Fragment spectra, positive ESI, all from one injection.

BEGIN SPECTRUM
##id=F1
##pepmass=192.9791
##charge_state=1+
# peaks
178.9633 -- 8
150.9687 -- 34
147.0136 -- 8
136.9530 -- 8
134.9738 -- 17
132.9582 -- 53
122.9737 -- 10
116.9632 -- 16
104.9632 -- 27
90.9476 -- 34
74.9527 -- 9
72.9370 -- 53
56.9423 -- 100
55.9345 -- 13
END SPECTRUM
Reads as inorganic or metal-containing ion. RT = 13.2 min Collision energy 60.

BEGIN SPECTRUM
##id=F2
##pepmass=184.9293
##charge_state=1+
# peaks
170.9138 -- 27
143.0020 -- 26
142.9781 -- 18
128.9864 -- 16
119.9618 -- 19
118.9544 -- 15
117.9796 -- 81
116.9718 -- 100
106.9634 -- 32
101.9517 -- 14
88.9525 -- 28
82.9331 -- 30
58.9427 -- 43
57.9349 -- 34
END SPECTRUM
Reads as inorganic or metal-containing ion. RT = 13.4 min Collision energy 60.

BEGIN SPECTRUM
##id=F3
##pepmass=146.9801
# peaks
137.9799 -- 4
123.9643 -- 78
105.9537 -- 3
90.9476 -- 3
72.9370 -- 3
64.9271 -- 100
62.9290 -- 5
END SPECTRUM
Reads as inorganic or metal-containing ion. RT = 13.4 min Collision energy 60.

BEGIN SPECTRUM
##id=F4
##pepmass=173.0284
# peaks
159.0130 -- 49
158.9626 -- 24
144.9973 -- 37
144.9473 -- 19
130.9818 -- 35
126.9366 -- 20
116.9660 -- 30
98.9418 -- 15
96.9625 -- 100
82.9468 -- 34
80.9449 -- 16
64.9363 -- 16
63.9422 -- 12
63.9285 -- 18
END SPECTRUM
Reads as inorganic or metal-containing ion. The spectrum may be mixed. RT = 9.3 min Collision energy 60.

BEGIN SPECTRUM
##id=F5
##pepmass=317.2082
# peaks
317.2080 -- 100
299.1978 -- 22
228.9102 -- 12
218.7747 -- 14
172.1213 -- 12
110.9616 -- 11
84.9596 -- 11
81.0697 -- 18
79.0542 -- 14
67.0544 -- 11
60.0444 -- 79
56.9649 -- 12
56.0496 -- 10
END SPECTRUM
Precursor loses H2O to 299.1978. Fragments with one fitting formula: 81.0697 C6H9+, 79.0542 C6H7+, 60.0444 C2H6NO+. Formula: undetermined. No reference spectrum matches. RT = 9.6 min Collision energy 60.

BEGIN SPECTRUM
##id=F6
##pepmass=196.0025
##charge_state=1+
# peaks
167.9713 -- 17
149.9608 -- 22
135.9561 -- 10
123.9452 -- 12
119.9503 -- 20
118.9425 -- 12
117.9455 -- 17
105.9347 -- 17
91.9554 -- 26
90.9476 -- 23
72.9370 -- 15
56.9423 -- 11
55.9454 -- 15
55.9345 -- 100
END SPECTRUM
Reads as inorganic or metal-containing ion. RT = 10.9 min Collision energy 60.

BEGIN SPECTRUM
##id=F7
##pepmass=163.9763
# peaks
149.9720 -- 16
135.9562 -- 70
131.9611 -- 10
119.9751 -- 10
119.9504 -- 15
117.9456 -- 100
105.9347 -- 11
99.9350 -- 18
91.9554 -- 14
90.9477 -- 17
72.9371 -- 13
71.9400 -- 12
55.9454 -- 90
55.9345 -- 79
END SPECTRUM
Reads as inorganic or metal-containing ion. RT = 10.4 min Collision energy 60.

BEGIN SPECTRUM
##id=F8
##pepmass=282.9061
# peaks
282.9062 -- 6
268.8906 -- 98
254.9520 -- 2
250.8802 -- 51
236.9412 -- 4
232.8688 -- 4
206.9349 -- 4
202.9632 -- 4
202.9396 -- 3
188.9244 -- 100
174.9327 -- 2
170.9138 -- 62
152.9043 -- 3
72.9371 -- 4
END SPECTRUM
Reads as inorganic or metal-containing ion. RT = 13.4 min Collision energy 60.

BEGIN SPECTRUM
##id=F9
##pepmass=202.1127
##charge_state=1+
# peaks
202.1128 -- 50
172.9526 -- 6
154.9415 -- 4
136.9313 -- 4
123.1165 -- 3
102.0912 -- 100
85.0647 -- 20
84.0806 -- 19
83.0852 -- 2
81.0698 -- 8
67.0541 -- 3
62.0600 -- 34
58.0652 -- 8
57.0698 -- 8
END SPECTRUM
Formula: undetermined. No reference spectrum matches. RT = 11.5 min Collision energy 60.

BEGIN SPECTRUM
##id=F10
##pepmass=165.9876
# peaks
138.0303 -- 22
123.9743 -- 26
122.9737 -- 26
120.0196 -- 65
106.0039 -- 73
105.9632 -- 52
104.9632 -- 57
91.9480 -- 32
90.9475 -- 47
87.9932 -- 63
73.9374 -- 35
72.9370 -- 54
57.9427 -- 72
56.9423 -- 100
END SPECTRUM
Reads as inorganic or metal-containing ion. The spectrum may be mixed. RT = 13.1 min Collision energy 60.

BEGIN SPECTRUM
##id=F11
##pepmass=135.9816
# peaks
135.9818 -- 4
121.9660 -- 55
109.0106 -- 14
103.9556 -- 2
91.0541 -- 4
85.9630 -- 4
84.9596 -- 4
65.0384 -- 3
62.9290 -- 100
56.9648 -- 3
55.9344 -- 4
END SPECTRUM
Reads as inorganic or metal-containing ion. RT = 13.4 min Collision energy 60.

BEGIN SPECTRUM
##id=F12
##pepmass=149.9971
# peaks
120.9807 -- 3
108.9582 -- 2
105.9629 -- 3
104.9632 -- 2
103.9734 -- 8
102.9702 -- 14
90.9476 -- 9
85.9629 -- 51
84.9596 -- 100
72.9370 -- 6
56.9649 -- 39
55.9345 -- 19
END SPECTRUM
Reads as inorganic or metal-containing ion. The spectrum may be mixed. RT = 13.1 min Collision energy 60.

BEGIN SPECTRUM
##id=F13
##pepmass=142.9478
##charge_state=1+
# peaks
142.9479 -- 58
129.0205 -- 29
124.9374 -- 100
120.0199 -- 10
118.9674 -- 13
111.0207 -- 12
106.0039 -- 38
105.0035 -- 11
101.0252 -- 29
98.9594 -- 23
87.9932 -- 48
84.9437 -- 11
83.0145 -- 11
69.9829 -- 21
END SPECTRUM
Precursor loses H2O to 124.9374. Formula: undetermined. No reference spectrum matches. RT = 12.4 min Collision energy 60.

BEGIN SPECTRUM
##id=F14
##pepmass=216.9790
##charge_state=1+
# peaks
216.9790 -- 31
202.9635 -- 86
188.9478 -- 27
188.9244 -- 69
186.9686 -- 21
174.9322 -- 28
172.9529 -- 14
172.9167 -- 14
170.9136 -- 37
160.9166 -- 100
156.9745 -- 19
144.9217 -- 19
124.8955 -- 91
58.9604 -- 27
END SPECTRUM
Reads as inorganic or metal-containing ion. The spectrum may be mixed. RT = 13.0 min Collision energy 60.

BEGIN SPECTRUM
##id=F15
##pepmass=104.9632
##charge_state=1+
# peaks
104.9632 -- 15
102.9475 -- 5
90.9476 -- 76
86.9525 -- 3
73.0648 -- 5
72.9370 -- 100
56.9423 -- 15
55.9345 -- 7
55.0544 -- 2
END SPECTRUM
Reads as inorganic or metal-containing ion. RT = 13.5 min Collision energy 60.

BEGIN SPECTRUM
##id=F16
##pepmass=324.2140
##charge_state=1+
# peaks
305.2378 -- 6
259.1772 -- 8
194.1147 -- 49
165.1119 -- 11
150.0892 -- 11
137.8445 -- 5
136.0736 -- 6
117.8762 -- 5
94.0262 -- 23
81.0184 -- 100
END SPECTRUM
Fragments with one fitting formula: 165.1119 C7H17O4+. Candidate ion formulas, none certain: C16H31NNaO4+, score 0.22. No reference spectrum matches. RT = 9.7 min Collision energy 60.

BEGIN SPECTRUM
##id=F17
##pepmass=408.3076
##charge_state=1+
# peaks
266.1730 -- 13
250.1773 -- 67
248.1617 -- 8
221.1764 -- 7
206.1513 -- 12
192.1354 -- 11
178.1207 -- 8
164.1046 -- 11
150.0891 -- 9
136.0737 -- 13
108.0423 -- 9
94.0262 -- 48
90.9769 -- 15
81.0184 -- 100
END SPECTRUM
Candidate ion formulas, none certain: C22H43NNaO4+, score 0.15. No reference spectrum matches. RT = 10.9 min Collision energy 60.

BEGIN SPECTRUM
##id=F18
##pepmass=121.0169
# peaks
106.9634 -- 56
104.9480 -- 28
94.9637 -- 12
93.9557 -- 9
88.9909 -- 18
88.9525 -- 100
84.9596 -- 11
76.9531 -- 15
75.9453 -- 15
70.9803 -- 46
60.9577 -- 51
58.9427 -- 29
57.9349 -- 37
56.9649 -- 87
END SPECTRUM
Reads as inorganic or metal-containing ion. The spectrum may be mixed. RT = 9.8 min Collision energy 60.

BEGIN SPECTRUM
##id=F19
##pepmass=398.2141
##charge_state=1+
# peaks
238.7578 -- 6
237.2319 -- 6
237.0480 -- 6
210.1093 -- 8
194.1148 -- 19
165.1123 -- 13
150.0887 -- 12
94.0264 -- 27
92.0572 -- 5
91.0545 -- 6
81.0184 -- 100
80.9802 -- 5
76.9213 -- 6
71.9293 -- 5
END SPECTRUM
Fragments with one fitting formula: 165.1123 C7H17O4+, 91.0545 C7H7+. Candidate ion formulas, none certain: C18H33NNaO7+, score 0.48. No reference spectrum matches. RT = 9.7 min Collision energy 60.

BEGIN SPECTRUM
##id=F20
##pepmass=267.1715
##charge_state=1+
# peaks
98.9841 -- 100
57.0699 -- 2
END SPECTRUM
Tentatively Tributyl phosphate, CCCCOP(=O)(OCCCC)OCCCC or a related isomer (C12H27O4P, [M+H]+). Class: Organic phosphoric acids and derivatives. RT = 9.4 min Collision energy 60.
Candidates for C12H27O4P [M+H]+, with the chance of each: 0.46 Tributyl phosphate, CCCCOP(=O)(OCCCC)OCCCC | 0.13 Triisobutyl phosphate, CC(C)COP(=O)(OCC(C)C)OCC(C)C | 0.41 none of these

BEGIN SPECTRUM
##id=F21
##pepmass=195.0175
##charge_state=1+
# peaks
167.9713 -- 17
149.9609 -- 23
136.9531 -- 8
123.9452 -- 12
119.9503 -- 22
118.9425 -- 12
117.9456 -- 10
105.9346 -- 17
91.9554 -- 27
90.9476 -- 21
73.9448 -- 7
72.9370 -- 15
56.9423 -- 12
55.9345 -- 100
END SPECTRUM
Reads as inorganic or metal-containing ion. The spectrum may be mixed. RT = 12.6 min Collision energy 60.

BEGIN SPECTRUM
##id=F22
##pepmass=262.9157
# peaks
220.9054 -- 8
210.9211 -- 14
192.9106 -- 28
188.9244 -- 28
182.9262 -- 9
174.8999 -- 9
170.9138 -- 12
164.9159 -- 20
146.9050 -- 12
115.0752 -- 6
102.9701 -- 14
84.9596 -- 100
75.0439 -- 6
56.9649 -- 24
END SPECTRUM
Formula: undetermined. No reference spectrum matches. RT = 13.1 min Collision energy 60.

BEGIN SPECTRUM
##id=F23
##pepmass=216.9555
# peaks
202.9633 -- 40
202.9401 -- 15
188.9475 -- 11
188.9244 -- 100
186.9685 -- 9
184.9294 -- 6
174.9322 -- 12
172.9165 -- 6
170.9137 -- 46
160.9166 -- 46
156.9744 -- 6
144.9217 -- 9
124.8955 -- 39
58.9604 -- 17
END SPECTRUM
Reads as inorganic or metal-containing ion. The spectrum may be mixed. RT = 13.1 min Collision energy 60.

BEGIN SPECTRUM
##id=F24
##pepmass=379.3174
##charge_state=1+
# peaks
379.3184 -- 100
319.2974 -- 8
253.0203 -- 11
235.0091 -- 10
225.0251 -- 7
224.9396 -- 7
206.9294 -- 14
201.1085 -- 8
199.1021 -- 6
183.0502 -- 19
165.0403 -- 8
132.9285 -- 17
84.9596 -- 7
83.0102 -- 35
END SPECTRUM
Precursor loses C2H4O2 to 319.2974. Fragments with one fitting formula: 165.0403 C6H5N4O2+. Formula: undetermined. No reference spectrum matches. RT = 10.9 min Collision energy 60.

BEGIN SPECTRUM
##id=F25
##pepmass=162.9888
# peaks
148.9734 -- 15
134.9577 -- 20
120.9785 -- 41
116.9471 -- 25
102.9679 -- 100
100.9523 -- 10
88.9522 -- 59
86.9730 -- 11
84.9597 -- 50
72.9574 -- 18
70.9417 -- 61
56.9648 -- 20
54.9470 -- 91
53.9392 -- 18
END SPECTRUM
Reads as inorganic or metal-containing ion. RT = 13.1 min Collision energy 60.

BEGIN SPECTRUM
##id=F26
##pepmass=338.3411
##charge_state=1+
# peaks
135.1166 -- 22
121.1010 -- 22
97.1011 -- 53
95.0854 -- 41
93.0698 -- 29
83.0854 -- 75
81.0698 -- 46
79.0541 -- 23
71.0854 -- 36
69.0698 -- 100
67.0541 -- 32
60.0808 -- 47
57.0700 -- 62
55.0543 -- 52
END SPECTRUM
Likely formula C22H43NO ([M+H]+, ion C22H44NO+). RT = 11.3 min Collision energy 60.

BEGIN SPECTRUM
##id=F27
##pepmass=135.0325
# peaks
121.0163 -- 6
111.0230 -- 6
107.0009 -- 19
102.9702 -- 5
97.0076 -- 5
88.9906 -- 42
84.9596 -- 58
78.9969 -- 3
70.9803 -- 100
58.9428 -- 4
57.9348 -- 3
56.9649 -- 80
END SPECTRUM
Precursor loses C2H6O to 88.9906. Formula: undetermined. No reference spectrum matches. The spectrum may be mixed. RT = 13.2 min Collision energy 60.

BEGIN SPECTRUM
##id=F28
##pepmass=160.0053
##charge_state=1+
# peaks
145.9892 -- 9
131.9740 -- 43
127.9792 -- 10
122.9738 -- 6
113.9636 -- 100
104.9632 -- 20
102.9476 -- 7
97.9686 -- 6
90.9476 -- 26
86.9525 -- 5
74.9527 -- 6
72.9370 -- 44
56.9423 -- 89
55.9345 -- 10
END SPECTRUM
Reads as inorganic or metal-containing ion. RT = 13.4 min Collision energy 60.

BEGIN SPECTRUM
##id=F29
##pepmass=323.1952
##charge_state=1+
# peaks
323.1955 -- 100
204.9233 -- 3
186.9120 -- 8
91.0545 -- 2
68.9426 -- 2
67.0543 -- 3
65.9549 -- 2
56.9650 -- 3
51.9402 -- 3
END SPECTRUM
Fragments with one fitting formula: 91.0545 C7H7+, 67.0543 C5H7+. Often a marker: 91.0545 (benzyl or tropylium); isomers are possible. Formula: undetermined. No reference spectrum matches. RT = 10.6 min Collision energy 60.

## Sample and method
Instrument: Thermo Q Exactive Orbitrap
Study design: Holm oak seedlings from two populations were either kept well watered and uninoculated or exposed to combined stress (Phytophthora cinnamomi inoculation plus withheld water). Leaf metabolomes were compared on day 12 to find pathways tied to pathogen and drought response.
Method: positive mode
Run type: pooled QC
Run details: chromatography: Reversed phase; ACQUITY UPLC BEH C18 (100 x 2.1mm,1.7um); material: Plant
Dataset: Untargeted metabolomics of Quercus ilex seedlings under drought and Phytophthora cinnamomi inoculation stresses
